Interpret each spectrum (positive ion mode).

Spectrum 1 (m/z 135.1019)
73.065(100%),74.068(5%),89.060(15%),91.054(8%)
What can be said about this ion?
[M+H]+ of C6H14O3; a weak lead is 2-(2-Ethoxyethoxy)ethanol, CCOCCOCCO or something close to it. Estimated probability 0.53. Observed at 0.9 min.
Candidates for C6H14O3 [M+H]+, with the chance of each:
  2-(2-Ethoxyethoxy)ethanol, CCOCCOCCO: 0.48
  not listed: 0.52
Assigned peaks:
  89.060 = C4H9O2+ (loss of C2H6O)
  73.065 = C4H9O+ (loss of C2H6O2)

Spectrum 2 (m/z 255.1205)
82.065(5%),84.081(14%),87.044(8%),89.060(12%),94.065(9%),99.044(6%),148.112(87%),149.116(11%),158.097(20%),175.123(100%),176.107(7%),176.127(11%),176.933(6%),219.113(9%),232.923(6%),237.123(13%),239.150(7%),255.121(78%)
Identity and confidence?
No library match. Formula: undetermined. Small ions: 158.097 C11H12N+, 148.112 C10H14N+, 99.044 C5H7O2+, 94.065 C6H8N+, 89.060 C4H9O2+, 87.044 C4H7O2+, 84.081 C5H10N+, 82.065 C5H8N+. Observed at 0.8 min.

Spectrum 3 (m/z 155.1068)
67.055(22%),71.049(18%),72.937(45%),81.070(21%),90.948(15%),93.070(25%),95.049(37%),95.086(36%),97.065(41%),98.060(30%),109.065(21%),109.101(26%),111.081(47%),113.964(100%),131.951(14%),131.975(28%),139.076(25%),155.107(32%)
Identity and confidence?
Likely formula C9H14O2 ([M+H]+, ion C9H15O2+). Estimated probability 0.95. Observed at 1.0 min.
Assigned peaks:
  155.107 = precursor
  139.076 = C8H11O2+ (loss of CH4)
  111.081 = C7H11O+ (loss of C2H4O)
  109.101 = C8H13+ (loss of CH2O2)
  109.065 = C7H9O+ (loss of C2H6O)
  97.065 = C6H9O+ (loss of C3H6O)
  95.086 = C7H11+ (loss of C2H4O2)
  95.049 = C6H7O+ (loss of C3H8O)
  93.070 = C7H9+ (loss of C2H6O2)
  81.070 = C6H9+ (loss of C3H6O2)
  71.049 = C4H7O+ (loss of C5H8O)
  67.055 = C5H7+ (loss of C4H8O2)

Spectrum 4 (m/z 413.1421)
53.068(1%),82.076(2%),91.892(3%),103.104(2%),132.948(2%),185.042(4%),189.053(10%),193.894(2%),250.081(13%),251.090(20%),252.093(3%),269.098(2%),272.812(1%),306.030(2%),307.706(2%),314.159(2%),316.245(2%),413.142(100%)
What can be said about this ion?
Likely formula C17H26O10 ([M+Na]+, ion C17H26NaO10+). This scan alone may not settle the call. Estimated probability 0.93. Observed at 0.9 min.
Candidates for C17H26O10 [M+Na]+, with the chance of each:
  COc1cc(CC(O)CO)cc(OC)c1OC1OC(CO)C(O)C(O)C1O: 0.46
  not listed: 0.54
Assigned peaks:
  413.142 = precursor
  251.090 = C11H16NaO5+ (loss of C6H10O5)
  250.081 = C11H15NaO5+•
  189.053 = C9H10NaO3+
  185.042 = C6H10NaO5+

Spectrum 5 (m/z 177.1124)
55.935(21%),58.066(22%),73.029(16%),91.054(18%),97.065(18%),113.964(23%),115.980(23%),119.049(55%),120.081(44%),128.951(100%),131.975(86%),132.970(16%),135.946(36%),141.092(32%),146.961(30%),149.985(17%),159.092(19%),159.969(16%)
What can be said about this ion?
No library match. Formula: undetermined. Mass differences fit 2 H2O to 141.092. Small ions: 120.081 C8H10N+, 73.029 C3H5O2+, 58.066 C3H8N+. Possible markers: 120.081 (phenylalanine immonium). Observed at 1.0 min.

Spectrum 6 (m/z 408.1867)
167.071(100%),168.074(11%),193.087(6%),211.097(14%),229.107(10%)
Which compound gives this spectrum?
[M+NH4]+ of C17H26O10; a weak lead is COc1cc(CC(O)CO)cc(OC)c1OC1OC(CO)C(O)C(O)C1O or something close to it. Estimated probability 0.53. Observed at 0.9 min.
Candidates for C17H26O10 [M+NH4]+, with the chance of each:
  COc1cc(CC(O)CO)cc(OC)c1OC1OC(CO)C(O)C(O)C1O: 0.53
  Todatriol glucoside, COc1cc(CC(O)COC2OC(CO)C(O)C(O)C2O)cc(O)c1OC: 0.10
  COc1cc(CC(O)COC2OC(CO)C(O)C(O)C2O)cc(OC)c1O: 0.06
  not listed: 0.31
Assigned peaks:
  229.107 = C11H17O5+ (loss of C6H13NO5)
  211.097 = C11H15O4+ (loss of C6H15NO6)
  193.087 = C11H13O3+
  167.071 = C9H11O3+

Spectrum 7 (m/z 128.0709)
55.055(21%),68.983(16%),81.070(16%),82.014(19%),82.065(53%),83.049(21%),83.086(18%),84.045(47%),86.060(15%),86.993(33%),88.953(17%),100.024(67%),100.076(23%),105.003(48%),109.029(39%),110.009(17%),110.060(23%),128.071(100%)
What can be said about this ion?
The ion is C6H10NO2+. Observed at 1.0 min.

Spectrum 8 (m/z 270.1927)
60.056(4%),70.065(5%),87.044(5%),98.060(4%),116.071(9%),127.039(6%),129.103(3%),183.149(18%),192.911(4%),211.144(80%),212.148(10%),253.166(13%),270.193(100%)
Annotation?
[M+H]+ of C12H23N5O2; a weak lead is cyclo(L-Leu-Arg), CC(C)CC1NC(=O)C(CCCNC(=N)N)NC1=O or something close to it. Estimated probability 0.50. Observed at 0.8 min.
Candidates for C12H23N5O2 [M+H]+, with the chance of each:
  cyclo(L-Leu-Arg), CC(C)CC1NC(=O)C(CCCNC(=N)N)NC1=O: 0.36
  CCC(C)C1NC(=O)C(CCCNC(=N)N)NC1=O (in silico): 0.08
  not listed: 0.56
Assigned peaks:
  270.193 = precursor
  253.166 = C12H21N4O2+ (loss of NH3)
  211.144 = C11H19N2O2+ (loss of CH5N3)
  183.149 = C10H19N2O+ (loss of C2H5N3O)
  129.103 = C6H13N2O+ (loss of C6H11N3O)
  116.071 = C5H10NO2+ (loss of C7H14N4)
  98.060 = C5H8NO+ (loss of C7H16N4O)
  87.044 = C4H7O2+ (loss of C8H17N5)
  70.065 = C4H8N+

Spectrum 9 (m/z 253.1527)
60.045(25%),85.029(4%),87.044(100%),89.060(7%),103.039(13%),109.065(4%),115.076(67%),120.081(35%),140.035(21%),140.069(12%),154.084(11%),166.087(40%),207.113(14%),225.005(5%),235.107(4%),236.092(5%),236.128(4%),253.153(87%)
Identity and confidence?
Likely formula C11H22N2O3 ([M+Na]+, ion C11H22N2NaO3+). This scan alone may not settle the call. Estimated probability 0.75. Observed at 0.9 min.
Assigned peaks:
  253.153 = precursor
  166.087 = C9H12NO2+ (loss of C2H10NNaO)
  154.084 = C6H13NNaO2+ (loss of C5H9NO)
  140.069 = C5H11NNaO2+ (loss of C6H11NO)
  120.081 = C8H10N+ (loss of C3H12NNaO3)
  115.076 = C6H11O2+ (loss of C5H11N2NaO)
  109.065 = C7H9O+ (loss of C4H13N2NaO2)
  103.039 = C4H7O3+ (loss of C7H15N2Na)
  87.044 = C4H7O2+ (loss of C7H15N2NaO)
  85.029 = C4H5O2+ (loss of C7H17N2NaO)
  60.045 = C2H6NO+ (loss of C9H16NNaO2)

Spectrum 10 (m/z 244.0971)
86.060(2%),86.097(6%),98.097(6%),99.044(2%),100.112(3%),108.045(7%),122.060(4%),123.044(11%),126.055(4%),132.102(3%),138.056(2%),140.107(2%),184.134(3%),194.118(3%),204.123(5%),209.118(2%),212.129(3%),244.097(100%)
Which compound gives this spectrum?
Tentative composition C14H14NO3+. Observed at 0.8 min.

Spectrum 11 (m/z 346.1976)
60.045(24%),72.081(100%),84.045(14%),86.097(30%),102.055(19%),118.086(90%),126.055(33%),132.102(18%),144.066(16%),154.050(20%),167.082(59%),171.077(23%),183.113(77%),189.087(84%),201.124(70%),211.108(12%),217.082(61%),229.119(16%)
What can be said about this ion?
[M+H]+ of C15H27N3O6; a weak lead is Glu-Val-Val, CC(C)C(NC(=O)C(NC(=O)C(N)CCC(=O)O)C(C)C)C(=O)O or something close to it. Estimated probability 0.58. Observed at 1.0 min.
Candidates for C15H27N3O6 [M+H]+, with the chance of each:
  Glu-Val-Val, CC(C)C(NC(=O)C(NC(=O)C(N)CCC(=O)O)C(C)C)C(=O)O: 0.58
  not listed: 0.42
Assigned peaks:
  229.119 = C10H17N2O4+ (loss of C5H11NO2)
  217.082 = C8H13N2O5+ (loss of C7H15NO)
  211.108 = C10H15N2O3+ (loss of C5H13NO3)
  201.124 = C9H17N2O3+ (loss of C6H11NO3)
  189.087 = C7H13N2O4+ (loss of C8H15NO2)
  183.113 = C9H15N2O2+ (loss of C6H13NO4)
  171.077 = C7H11N2O3+ (loss of C8H17NO3)
  167.082 = C8H11N2O2+ (loss of C7H17NO4)
  154.050 = C7H8NO3+ (loss of C8H20N2O3)
  144.066 = C6H10NO3+
  132.102 = C6H14NO2+
  126.055 = C6H8NO2+
  118.086 = C5H12NO2+
  102.055 = C4H8NO2+
  86.097 = C5H12N+
  84.045 = C4H6NO+
  72.081 = C4H10N+
  60.045 = C2H6NO+

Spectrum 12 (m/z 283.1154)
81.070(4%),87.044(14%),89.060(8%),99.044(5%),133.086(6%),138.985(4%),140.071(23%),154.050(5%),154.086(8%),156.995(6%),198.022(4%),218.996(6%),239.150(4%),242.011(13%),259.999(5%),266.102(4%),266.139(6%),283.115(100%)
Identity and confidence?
Tentative composition C12H20NaO6+. Another ion of the same compound would help confirm this. Observed at 0.9 min.

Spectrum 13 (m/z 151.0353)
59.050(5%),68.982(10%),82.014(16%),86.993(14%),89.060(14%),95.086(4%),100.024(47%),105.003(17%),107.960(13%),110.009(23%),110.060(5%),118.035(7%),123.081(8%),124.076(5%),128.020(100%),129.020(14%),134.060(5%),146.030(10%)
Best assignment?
Reads as magnesium adduct ion (MgC5H7N2O2+). Estimated probability 0.79. Observed at 1.0 min.

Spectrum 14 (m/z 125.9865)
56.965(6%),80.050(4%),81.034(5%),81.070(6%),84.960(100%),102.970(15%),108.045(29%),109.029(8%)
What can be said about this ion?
Reads as calcium adduct ion (CaC3H4NO2+). Estimated probability 0.65. Observed at 0.8 min.

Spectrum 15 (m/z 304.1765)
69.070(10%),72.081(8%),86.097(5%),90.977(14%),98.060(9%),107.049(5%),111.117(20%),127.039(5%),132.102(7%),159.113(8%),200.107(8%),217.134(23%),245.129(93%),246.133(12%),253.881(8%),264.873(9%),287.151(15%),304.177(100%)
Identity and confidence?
[M+H]+ of C15H21N5O2; probably N=C(N)NCCCC1NC(=O)C(Cc2ccccc2)NC1=O or a near isomer. Class: Carboxylic acids and derivatives. Estimated probability 0.72. Observed at 1.0 min.
Candidates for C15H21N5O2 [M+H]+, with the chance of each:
  N=C(N)NCCCC1NC(=O)C(Cc2ccccc2)NC1=O: 0.72
  not listed: 0.28
Assigned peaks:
  304.177 = precursor
  287.151 = C15H19N4O2+ (loss of NH3)
  245.129 = C14H17N2O2+ (loss of CH5N3)
  217.134 = C13H17N2O+ (loss of C2H5N3O)
  200.107 = C13H14NO+ (loss of C2H8N4O)
  159.113 = C7H15N2O2+ (loss of C8H7N3)
  132.102 = C6H14NO2+ (loss of C9H8N4)
  111.117 = C8H15+ (loss of C7H7N5O2)
  107.049 = C7H7O+ (loss of C8H15N5O)
  98.060 = C5H8NO+
  86.097 = C5H12N+
  72.081 = C4H10N+
  69.070 = C5H9+

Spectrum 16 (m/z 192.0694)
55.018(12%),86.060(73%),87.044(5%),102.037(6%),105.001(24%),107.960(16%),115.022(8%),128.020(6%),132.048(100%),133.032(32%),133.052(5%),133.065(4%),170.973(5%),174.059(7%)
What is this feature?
Likely 3-(2-acetamidoethylsulfanyl)propanoic acid, CC(=O)NCCSCCC(=O)O (C7H13NO3S, [M+H]+). Estimated probability 0.71. Observed at 0.8 min.
Candidates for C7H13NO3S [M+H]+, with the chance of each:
  3-(2-acetamidoethylsulfanyl)propanoic acid, CC(=O)NCCSCCC(=O)O: 0.71
  not listed: 0.29
Assigned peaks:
  174.059 = C7H12NO2S+ (loss of H2O)
  133.032 = C5H9O2S+ (piece *CCSCCC(=O)O)
  132.048 = C5H10NOS+ (piece *CSCCNC(C)=O)
  115.022 = C5H7OS+ (loss of C2H7NO2)
  105.001 = C3H5O2S+ (loss of C4H9NO)
  102.037 = C4H8NS+ (loss of C3H6O3)
  87.044 = C4H7O2+ (loss of C3H7NOS)
  86.060 = C4H8NO+ (piece *CCNC(C)=O)
  55.018 = C3H3O+ (loss of C4H11NO2S)

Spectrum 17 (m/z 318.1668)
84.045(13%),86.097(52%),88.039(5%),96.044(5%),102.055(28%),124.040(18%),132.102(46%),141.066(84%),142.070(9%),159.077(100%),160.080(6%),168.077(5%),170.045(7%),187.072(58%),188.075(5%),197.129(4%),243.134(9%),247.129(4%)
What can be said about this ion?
[M+H]+ of C13H23N3O6; a weak lead is Gly-Glu-Leu, CC(C)CC(NC(=O)C(CCC(=O)O)NC(=O)CN)C(=O)O or something close to it. Estimated probability 0.51. Observed at 1.0 min.
Candidates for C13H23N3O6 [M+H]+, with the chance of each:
  Gly-Glu-Leu, CC(C)CC(NC(=O)C(CCC(=O)O)NC(=O)CN)C(=O)O: 0.33
  Gly-Glu-Ile, CCC(C)C(NC(=O)C(CCC(=O)O)NC(=O)CN)C(=O)O: 0.09
  not listed: 0.58
Assigned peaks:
  247.129 = C10H19N2O5+ (loss of C3H5NO)
  243.134 = C11H19N2O4+ (loss of C2H5NO2)
  197.129 = C10H17N2O2+ (loss of C3H7NO4)
  187.072 = C7H11N2O4+ (loss of C6H13NO2)
  170.045 = C7H8NO4+ (loss of C6H16N2O2)
  168.077 = C7H10N3O2+ (loss of C6H14O4)
  159.077 = C6H11N2O3+ (loss of C7H13NO3)
  141.066 = C6H9N2O2+ (loss of C7H15NO4)
  132.102 = C6H14NO2+ (loss of C7H10N2O4)
  124.040 = C6H6NO2+ (loss of C7H18N2O4)
  102.055 = C4H8NO2+
  96.044 = C5H6NO+
  88.039 = C3H6NO2+
  86.097 = C5H12N+
  84.045 = C4H6NO+

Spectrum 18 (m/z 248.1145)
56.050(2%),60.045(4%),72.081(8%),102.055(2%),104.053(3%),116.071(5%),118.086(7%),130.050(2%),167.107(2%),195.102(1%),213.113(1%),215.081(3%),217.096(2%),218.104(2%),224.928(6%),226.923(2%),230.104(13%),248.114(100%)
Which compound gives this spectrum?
Tentative composition C11H14N5O2+. Estimated probability 0.59. Observed at 0.9 min.
Assigned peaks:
  248.114 = precursor
  230.104 = C11H12N5O+ (loss of H2O)
  218.104 = C10H12N5O+ (loss of CH2O)
  217.096 = C10H11N5O+•
  215.081 = C10H9N5O+•
  116.071 = C5H10NO2+ (loss of C6H4N4)
  102.055 = C4H8NO2+ (loss of C7H6N4)
  72.081 = C4H10N+ (loss of C7H4N4O2)
  60.045 = C2H6NO+ (loss of C9H8N4O)
  56.050 = C3H6N+ (loss of C8H8N4O2)

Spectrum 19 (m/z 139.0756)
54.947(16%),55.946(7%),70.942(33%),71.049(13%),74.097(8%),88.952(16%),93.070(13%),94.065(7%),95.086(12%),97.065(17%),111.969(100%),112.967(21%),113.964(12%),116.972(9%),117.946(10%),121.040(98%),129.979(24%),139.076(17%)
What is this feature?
The ion is C8H11O2+. This scan alone may not settle the call. Much of the strong signal is not assigned to this ion. Observed at 1.0 min.

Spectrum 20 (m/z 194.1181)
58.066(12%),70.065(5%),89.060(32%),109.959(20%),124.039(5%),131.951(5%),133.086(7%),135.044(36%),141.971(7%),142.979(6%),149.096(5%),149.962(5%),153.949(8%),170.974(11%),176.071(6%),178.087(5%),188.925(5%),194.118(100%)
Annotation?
Tentative composition C11H16NO2+. Estimated probability 0.52. Observed at 0.9 min.
Candidates, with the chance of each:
  (4-carboxyphenyl)methyl-trimethylazanium, C[N+](C)(C)Cc1ccc(C(=O)O)cc1 as [M]+: 0.23
  1,3-Benzodioxolylbutanamine, CCC(N)Cc1ccc2c(c1)OCO2 as [M+H]+: 0.08
  not listed: 0.69
Assigned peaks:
  194.118 = precursor
  178.087 = C10H12NO2+ (loss of CH4)
  149.096 = C10H13O+ (loss of CH3NO)
  135.044 = C8H7O2+ (loss of C3H9N)
  124.039 = C6H6NO2+ (loss of C5H10)
  70.065 = C4H8N+ (loss of C7H8O2)
  58.066 = C3H8N+ (loss of C8H8O2)

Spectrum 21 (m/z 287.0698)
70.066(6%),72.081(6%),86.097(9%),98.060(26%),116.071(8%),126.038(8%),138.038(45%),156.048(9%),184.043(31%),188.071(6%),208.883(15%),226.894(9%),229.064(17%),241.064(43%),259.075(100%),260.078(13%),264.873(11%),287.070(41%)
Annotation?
Likely formula C11H14N2O5S ([M+H]+, ion C11H15N2O5S+). Estimated probability 0.71. Observed at 0.8 min.
Assigned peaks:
  287.070 = precursor
  259.075 = C10H15N2O4S+ (loss of CO)
  241.064 = C10H13N2O3S+ (loss of CH2O2)
  229.064 = C9H13N2O3S+ (loss of C2H2O2)
  188.071 = C11H10NO2+ (loss of H5NO3S)
  184.043 = C8H10NO2S+ (loss of C3H5NO3)
  156.048 = C7H10NOS+ (loss of C4H5NO4)
  138.038 = C7H8NS+ (loss of C4H7NO5)
  126.038 = C6H8NS+ (loss of C5H7NO5)
  116.071 = C5H10NO2+ (loss of C6H5NO3S)
  98.060 = C5H8NO+ (loss of C6H7NO4S)
  86.097 = C5H12N+
  72.081 = C4H10N+
  70.066 = C4H8N+

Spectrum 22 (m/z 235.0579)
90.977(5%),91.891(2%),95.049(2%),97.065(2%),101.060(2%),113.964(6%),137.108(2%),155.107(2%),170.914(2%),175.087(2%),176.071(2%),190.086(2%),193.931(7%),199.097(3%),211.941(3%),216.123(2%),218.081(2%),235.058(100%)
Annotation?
Tentative composition C10H12NaO5+. This scan alone may not settle the call. Observed at 1.0 min.

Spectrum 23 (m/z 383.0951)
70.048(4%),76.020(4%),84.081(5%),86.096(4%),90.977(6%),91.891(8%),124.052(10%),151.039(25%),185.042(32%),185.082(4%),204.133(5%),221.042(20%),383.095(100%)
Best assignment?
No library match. Formula: undetermined. Mass differences fit C6H10O5 to 221.042. Small ions: 86.096 C5H12N+, 84.081 C5H10N+. Observed at 1.0 min.

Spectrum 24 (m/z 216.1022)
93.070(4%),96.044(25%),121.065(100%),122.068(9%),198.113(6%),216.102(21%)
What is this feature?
Tentative composition C13H14NO2+. Estimated probability 0.57. Observed at 0.9 min.
Assigned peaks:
  216.102 = precursor
  121.065 = C8H9O+ (loss of C5H5NO)
  96.044 = C5H6NO+ (loss of C8H8O)
  93.070 = C7H9+ (loss of C6H5NO2)

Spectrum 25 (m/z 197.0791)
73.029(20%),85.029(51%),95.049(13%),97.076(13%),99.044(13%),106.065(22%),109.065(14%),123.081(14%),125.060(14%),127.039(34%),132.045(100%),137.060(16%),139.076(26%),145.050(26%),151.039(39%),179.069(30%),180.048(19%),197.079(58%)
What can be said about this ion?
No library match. Formula: undetermined. Mass differences fit H2O to 179.069. Small ions: 127.039 C6H7O3+, 125.060 C7H9O2+, 123.081 C8H11O+, 109.065 C7H9O+, 106.065 C7H8N+, 99.044 C5H7O2+, 95.049 C6H7O+, 85.029 C4H5O2+, 73.029 C3H5O2+. Observed at 0.9 min.

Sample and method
Sample origin: Homo sapiens
Instrument: Q Exactive
Study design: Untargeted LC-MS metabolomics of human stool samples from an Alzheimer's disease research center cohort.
Material: stool
Data set: U19 Stanford ADRC Samples
Accession: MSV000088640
